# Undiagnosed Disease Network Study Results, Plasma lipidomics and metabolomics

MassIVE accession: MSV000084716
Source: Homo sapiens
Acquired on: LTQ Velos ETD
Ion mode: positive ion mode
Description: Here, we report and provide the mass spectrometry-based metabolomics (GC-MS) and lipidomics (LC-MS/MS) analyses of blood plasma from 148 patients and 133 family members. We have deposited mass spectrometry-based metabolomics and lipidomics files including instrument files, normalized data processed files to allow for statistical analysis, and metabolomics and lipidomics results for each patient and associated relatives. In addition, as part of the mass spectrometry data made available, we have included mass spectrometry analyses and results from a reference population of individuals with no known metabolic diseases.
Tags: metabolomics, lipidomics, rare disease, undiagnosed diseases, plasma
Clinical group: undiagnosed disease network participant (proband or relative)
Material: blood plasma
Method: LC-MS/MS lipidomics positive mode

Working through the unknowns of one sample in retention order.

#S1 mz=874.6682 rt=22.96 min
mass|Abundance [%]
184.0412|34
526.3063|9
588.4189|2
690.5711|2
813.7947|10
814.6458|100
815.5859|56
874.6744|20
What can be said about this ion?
Tentative composition C52H93NO7P+. This scan alone may not settle the call.

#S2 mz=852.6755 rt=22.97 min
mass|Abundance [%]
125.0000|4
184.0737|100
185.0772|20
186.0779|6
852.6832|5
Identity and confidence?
Probably PC O-42:5, C50H92NO7P, as [M+H]+. What was isolated is the M+2 isotope of that ion. Estimated probability 0.74.

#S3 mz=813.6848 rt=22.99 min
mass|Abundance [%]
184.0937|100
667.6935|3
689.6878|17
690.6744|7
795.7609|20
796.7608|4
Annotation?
Tentative composition C47H94N2O6P+. This scan alone may not settle the call.

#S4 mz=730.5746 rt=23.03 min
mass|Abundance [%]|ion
339.3356|20|
392.3316|100|C28H42N+
393.0179|3|
418.3422|6|
712.6556|15|
Best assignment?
Tentative composition C41H81NO7P+. Likely class: Glycerophospholipids. This scan alone may not settle the call. Estimated probability 0.89.

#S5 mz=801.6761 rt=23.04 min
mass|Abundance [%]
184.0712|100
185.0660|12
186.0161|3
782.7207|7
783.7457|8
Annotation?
Tentative composition C46H92N2O6P+. What was isolated is the M+2 isotope of that ion.

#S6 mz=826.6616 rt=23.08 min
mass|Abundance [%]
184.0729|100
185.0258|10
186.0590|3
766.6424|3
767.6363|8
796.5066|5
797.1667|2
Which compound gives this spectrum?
A weak lead: PC O-40:4, C48H90NO7P, [M+H]+. What was isolated is the M+2 isotope of that ion. Estimated probability 0.60.

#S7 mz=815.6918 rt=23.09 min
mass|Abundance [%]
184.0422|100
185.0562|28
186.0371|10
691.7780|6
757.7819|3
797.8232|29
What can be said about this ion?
Tentative composition C47H94N2O6P+. What was isolated is the M+2 isotope of that ion.

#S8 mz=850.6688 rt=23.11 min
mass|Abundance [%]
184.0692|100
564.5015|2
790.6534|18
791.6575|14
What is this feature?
Tentative composition C50H93NO7P+. This scan alone may not settle the call.

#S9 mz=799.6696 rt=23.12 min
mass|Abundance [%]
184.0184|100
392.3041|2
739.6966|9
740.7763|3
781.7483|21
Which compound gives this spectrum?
Tentative composition C46H92N2O6P+. This scan alone may not settle the call.

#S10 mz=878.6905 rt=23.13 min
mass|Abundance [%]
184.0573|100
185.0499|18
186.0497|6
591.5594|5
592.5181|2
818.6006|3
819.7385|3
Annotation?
Tentative composition C52H95NO7P+. What was isolated is the M+2 isotope of that ion.

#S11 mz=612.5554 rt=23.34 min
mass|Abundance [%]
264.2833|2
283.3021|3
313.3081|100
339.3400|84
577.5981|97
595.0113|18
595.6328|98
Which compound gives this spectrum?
Composition C37H74NO5+; not identified further. This scan alone may not settle the call. Some main peaks are unassigned, so the spectrum may be mixed.

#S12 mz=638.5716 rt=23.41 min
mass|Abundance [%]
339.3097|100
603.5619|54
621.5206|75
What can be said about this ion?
Composition C39H76NO5+; not identified further. This scan alone may not settle the call. Some main peaks are unassigned, so the spectrum may be mixed.

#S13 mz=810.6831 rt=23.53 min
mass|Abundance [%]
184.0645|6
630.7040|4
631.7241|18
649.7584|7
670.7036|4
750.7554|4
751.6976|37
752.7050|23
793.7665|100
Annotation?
Composition C48H92NO8+; not identified further. This scan alone may not settle the call. Some main peaks are unassigned, so the spectrum may be mixed.

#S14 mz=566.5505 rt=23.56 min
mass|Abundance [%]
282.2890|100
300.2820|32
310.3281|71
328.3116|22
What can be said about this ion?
Composition C36H72NO3+; not identified further. This scan alone may not settle the call.

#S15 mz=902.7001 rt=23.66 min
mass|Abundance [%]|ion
184.0285|100|C8H9O3P+•
592.6658|5|
719.7557|3|
841.8360|2|
842.7510|18|
843.7659|10|
What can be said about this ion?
Tentative composition C54H97NO7P+. This scan alone may not settle the call. Estimated probability 0.74.

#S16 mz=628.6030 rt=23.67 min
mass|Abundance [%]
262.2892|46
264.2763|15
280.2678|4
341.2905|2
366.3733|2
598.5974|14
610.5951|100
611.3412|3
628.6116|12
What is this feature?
Composition C42H78NO2+; not identified further. This scan alone may not settle the call.

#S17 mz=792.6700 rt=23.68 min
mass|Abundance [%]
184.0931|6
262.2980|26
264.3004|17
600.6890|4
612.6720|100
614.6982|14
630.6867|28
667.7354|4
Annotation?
Tentative composition C48H90NO7+. This scan alone may not settle the call.

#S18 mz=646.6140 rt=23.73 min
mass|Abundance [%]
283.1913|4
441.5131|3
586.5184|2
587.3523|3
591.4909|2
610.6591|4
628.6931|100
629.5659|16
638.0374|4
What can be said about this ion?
Composition C42H80NO3+; not identified further. This scan alone may not settle the call. Some main peaks are unassigned, so the spectrum may be mixed.

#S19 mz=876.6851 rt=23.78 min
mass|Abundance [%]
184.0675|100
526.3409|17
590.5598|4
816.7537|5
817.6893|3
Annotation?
Tentative composition C52H95NO7P+. This scan alone may not settle the call. Some main peaks are unassigned, so the spectrum may be mixed.

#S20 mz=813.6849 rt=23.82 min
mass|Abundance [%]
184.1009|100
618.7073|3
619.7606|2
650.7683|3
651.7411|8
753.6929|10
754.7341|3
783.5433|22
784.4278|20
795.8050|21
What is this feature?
Probably SM 42:2;O2, C47H93N2O6P, as [M+H]+. This scan alone may not settle the call. Estimated probability 0.75.

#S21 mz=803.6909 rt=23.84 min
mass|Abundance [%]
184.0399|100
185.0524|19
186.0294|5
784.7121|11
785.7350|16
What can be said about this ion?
Tentative composition C46H94N2O6P+. What was isolated is the M+2 isotope of that ion.

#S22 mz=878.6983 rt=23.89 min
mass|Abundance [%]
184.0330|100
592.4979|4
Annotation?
Tentative composition C52H97NO7P+. This scan alone may not settle the call. Some main peaks are unassigned, so the spectrum may be mixed.

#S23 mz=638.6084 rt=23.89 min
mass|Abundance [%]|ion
283.2636|100|C18H35O2+
311.2948|100|C20H39O2+
638.6099|29|C40H80NO4+ (precursor)
Best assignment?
Tentative composition C40H80NO4+. Estimated probability 0.85.

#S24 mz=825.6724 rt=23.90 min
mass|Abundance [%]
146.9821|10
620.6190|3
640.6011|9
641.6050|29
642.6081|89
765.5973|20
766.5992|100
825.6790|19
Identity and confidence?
Tentative composition C46H93N2NaO6P+. What was isolated is the M+2 isotope of that ion.

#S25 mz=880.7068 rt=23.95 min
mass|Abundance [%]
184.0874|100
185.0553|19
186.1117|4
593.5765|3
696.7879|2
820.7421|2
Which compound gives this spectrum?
Tentative composition C52H97NO7P+. What was isolated is the M+2 isotope of that ion. Estimated probability 0.60.

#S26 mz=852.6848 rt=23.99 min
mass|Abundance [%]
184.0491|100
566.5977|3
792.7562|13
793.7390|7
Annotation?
Tentative composition C50H95NO7P+. This scan alone may not settle the call. Estimated probability 0.78.

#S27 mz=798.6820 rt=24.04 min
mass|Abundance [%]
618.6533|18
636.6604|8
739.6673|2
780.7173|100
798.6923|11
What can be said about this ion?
Tentative composition C47H92NO8+. This ion alone may not settle the call. Some main peaks are unassigned, so the spectrum may be mixed.

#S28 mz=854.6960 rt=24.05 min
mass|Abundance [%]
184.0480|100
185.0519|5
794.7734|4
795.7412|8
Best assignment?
Tentative composition C50H97NO7P+. This scan alone may not settle the call.

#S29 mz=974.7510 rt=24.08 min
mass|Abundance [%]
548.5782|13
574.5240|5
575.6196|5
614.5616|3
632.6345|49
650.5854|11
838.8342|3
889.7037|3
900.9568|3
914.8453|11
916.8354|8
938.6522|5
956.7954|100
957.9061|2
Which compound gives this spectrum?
Tentative composition C54H104NO13+.
